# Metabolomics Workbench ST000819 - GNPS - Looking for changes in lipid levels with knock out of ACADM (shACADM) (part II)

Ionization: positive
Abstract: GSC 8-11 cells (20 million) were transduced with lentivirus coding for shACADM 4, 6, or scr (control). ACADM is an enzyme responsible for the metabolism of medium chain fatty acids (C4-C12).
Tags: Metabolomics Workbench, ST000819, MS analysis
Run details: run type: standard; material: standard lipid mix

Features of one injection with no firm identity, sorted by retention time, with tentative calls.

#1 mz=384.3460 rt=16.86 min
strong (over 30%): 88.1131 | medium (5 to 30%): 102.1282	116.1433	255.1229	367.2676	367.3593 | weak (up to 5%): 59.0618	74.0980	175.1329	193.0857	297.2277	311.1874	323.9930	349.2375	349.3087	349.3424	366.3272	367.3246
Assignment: By mass alone: 116.1433 C7H18N+, 102.1282 C6H16N+. Formula: undetermined. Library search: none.

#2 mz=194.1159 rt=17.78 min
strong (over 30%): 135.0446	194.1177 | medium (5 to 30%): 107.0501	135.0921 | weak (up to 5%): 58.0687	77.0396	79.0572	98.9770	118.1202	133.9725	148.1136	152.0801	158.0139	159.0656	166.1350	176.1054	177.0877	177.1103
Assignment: Tentative composition C11H16NO2+. The call may need more than this one scan.
Assigned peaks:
135.0446 = C8H7O2+ (C3H9N lost)
194.1177 = precursor

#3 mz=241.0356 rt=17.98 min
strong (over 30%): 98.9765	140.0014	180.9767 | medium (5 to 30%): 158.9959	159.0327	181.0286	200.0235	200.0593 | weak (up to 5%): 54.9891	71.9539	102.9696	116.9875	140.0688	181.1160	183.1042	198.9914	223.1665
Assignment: Reads as metal adduct ion.

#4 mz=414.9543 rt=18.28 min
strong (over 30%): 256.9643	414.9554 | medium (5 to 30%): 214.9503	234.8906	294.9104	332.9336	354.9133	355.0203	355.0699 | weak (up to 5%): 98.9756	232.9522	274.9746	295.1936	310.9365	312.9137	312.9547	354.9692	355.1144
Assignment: Reads as inorganic or metal-containing ion.

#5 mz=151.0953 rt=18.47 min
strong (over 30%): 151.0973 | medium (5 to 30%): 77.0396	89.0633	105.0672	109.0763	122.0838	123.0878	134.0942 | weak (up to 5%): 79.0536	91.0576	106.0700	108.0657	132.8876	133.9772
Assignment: By mass alone: 108.0657 C3H10NO3+. Formula: undetermined. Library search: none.

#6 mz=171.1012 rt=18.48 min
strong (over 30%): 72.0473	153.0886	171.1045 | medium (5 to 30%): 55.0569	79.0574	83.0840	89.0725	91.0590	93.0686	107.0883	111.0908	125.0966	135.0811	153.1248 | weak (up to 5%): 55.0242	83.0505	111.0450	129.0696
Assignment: Composition C9H15O3+; not identified further. This ion alone may not settle the call.
